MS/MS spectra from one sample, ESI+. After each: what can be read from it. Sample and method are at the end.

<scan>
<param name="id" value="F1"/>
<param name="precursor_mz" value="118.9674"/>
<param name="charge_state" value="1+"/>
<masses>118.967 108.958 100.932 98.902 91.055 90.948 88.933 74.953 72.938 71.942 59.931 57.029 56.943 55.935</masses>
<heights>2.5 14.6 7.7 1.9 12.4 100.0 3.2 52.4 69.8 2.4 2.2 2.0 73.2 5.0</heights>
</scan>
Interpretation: Reads as inorganic or metal-containing ion. tR 102 s.

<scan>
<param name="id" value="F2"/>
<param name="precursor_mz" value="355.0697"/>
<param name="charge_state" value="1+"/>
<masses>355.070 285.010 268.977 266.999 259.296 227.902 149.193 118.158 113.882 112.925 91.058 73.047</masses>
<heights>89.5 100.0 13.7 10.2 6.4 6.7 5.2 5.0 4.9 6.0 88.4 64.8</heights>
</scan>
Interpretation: Reads as siloxane background ion. tR 103 s.

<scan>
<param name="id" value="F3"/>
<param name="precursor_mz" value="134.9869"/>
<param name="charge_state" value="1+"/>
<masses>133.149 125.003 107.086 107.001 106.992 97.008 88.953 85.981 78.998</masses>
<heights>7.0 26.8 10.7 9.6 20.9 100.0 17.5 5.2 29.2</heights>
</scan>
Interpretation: Neutral losses: CO to 106.992. Formula: undetermined. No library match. tR 109 s.

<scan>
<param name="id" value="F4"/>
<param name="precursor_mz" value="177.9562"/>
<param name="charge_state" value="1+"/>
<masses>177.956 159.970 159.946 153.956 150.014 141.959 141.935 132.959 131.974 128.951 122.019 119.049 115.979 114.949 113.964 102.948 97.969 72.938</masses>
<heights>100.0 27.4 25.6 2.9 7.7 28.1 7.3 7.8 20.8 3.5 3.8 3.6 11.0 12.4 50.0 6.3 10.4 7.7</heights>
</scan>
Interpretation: Reads as inorganic or metal-containing ion. tR 105 s.

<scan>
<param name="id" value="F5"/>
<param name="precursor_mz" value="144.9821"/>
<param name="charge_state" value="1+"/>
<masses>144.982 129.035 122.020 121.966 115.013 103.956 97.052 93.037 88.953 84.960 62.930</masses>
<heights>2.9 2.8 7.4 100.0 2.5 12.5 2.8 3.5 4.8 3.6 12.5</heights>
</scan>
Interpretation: Reads as inorganic or metal-containing ion. tR 105 s.

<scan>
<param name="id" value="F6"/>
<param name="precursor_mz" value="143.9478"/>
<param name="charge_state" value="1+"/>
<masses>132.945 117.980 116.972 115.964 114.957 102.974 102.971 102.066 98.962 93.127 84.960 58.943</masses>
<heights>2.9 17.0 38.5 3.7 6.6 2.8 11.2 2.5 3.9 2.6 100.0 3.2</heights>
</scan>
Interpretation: Reads as inorganic or metal-containing ion. tR 104 s.

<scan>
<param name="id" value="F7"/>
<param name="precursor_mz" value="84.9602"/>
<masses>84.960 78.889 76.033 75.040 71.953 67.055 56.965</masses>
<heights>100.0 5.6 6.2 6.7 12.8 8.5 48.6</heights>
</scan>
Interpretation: Neutral losses: CO to 56.965. Formula: undetermined. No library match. tR 110 s.

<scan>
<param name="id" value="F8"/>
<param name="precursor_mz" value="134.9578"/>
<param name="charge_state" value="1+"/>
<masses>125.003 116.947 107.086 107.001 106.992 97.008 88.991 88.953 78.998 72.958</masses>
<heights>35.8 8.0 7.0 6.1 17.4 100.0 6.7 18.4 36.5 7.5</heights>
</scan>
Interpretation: Likely calcium adduct ion: CaC5H3S+. tR 113 s.

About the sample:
Mass spectrometer: Q Exactive
Run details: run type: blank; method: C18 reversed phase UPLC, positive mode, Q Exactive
Dataset: Massive Cotton pos gutcontent faeces
Repository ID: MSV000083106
